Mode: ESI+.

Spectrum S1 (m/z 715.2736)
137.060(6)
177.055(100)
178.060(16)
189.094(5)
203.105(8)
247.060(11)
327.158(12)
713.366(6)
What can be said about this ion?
Likely COc1cc(C=CC(=O)OCC(Cc2ccc(O)c(OC)c2)C(COC(=O)C=Cc2ccc(O)c(OC)c2)Cc2ccc(O)c(OC)c2)ccc1O (C40H42O12, [M+H]+). Class: Dibenzylbutane lignans. Eluted at 5.2 min.
Structure candidates for C40H42O12 [M+H]+, most likely first: COc1cc(C=CC(=O)OCC(Cc2ccc(O)c(OC)c2)C(COC(=O)C=Cc2ccc(O)c(OC)c2)Cc2ccc(O)c(OC)c2)ccc1O: 71%; COc1ccc(C=CC(=O)OCC(Cc2ccc(O)c(OC)c2)C(COC(=O)C=Cc2ccc(O)c(OC)c2)Cc2ccc(O)c(OC)c2)cc1O: 4%; not listed: 25%
Peak formulas, by exact mass: 327.158: C20H23O4+; 247.060: C13H11O5+; 203.105: C13H15O2+; 177.055: C10H9O3+ feruloyl acylium; 137.060: C8H9O2+ (*Cc1ccc(O)c(OC)c1)

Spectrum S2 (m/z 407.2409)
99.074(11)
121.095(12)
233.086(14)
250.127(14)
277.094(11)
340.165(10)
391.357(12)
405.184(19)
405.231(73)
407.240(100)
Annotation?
Tentative composition C23H35O6+. Another ion of the same compound would help confirm this. Eluted at 5.3 min.

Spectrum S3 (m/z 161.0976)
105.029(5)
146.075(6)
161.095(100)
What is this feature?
Tentative composition C11H13O+. This scan alone may not settle the call. Eluted at 4.8 min.

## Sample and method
Source: Homo sapiens
MS platform: maXis
Sample metadata: extract: 80% methanol; method: reverse phase C18, positive ESI, maXis II; material: skin swab; treatment: decomposition of donor body outdoors; clinical group: deceased
Title: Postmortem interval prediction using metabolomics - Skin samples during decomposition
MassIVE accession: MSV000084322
